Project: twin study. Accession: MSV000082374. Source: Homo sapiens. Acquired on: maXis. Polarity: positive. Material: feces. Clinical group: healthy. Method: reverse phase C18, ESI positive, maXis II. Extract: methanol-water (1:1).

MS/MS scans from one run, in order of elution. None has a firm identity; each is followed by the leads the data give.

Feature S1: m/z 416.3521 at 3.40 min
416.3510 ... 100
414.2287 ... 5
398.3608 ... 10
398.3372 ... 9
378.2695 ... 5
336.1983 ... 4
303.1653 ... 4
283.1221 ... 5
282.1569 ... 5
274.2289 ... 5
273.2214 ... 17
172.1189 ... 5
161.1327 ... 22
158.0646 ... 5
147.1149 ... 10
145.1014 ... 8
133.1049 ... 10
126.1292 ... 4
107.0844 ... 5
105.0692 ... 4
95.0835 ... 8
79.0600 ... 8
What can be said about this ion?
Tentatively Tomatidine, CC1CCC2(NC1)OC1CC3C4CCC5CC(O)CCC5(C)C4CCC3(C)C1C2C (C27H45NO2, [M+H]+).

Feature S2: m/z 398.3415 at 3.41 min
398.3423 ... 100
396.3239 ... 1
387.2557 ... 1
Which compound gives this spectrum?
Composition C27H44NO+; not identified further. A better scan would help confirm this.

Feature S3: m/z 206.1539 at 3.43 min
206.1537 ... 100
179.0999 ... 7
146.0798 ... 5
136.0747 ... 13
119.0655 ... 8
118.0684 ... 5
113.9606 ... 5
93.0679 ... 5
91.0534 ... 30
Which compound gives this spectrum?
C13H20NO+; most likely C13H19NO as [M+H]+. No structure assigned.
Possible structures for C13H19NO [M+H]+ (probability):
N-(2-methylbutyl)-2-phenylacetamide, CCC(C)CNC(=O)Cc1ccccc1: 0.09
N-pentan-2-yl-2-phenylacetamide, CCCC(C)NC(=O)Cc1ccccc1: 0.04
N-pentyl-2-phenylacetamide, CCCCCNC(=O)Cc1ccccc1: 0.03
something else: 0.84
Peaks:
91.0534: C7H7+
136.0747: C8H10NO+
206.1537: C13H20NO+ (precursor)

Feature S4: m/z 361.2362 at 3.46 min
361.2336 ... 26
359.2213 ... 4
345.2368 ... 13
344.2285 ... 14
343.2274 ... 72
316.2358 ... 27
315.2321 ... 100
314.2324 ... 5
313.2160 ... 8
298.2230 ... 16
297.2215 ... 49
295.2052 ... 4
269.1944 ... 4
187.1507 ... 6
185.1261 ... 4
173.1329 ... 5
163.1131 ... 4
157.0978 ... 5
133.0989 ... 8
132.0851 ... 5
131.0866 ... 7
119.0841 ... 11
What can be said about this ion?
C22H33O4+; most likely C22H32O4 as [M+H]+. No structure assigned. A better scan would help confirm this.
Possible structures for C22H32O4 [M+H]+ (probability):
CC(C(=O)O)C1CCC2C3CCC4CC5CCC4(C)C3(O5)C(=O)CC12C: 0.10
9alpha-hydroxy-3-oxo-23,24-bisnorchol-4-en-22-oate, CC(C(=O)O)C1CCC2C3CCC4=CC(=O)CCC4(C)C3(O)CCC12C: 0.05
something else: 0.85
Peaks:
173.1329: C13H17+
297.2215: C21H29O+
313.2160: C21H29O2+
315.2321: C21H31O2+
343.2274: C22H31O3+
361.2336: C22H33O4+ (precursor)

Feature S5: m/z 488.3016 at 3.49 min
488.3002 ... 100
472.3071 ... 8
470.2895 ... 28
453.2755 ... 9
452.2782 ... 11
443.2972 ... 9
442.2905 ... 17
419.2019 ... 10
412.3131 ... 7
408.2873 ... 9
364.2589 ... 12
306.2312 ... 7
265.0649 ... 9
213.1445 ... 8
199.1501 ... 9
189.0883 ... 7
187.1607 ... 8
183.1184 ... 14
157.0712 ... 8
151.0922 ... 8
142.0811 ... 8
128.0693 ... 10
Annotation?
Ion formula probably C28H42NO6+. A better scan would help confirm this.

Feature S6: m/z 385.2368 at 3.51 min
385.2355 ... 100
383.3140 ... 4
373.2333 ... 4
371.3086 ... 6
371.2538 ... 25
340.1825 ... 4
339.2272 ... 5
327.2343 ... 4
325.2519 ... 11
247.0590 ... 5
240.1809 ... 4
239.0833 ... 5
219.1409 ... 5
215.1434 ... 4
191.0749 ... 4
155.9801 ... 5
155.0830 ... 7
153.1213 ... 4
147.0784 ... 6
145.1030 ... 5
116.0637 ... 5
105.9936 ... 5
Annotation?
Composition C22H34NaO4+; not identified further. Another ion of the same compound would help confirm this.

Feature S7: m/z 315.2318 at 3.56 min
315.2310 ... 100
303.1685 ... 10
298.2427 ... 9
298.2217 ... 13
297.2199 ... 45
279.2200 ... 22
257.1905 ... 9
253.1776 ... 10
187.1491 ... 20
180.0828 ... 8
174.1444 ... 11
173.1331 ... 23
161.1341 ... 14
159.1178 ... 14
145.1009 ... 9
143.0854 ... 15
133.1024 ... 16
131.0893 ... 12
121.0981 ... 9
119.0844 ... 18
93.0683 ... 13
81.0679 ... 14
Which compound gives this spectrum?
Composition C21H31O2+; not identified further.

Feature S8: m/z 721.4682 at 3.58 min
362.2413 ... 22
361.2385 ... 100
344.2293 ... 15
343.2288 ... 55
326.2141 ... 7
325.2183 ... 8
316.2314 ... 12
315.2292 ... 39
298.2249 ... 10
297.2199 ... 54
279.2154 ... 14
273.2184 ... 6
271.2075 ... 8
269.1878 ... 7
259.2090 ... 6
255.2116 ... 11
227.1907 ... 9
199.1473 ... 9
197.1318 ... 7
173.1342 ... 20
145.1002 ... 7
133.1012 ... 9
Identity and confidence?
Ion formula probably C44H65O8+.
Peaks:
133.1012: C10H13+
145.1002: C11H13+
197.1318: C15H17+
199.1473: C15H19+
255.2116: C19H27+
269.1878: C19H25O+
279.2154: C14H31O5+
297.2199: C21H29O+
315.2292: C21H31O2+
361.2385: C22H33O4+
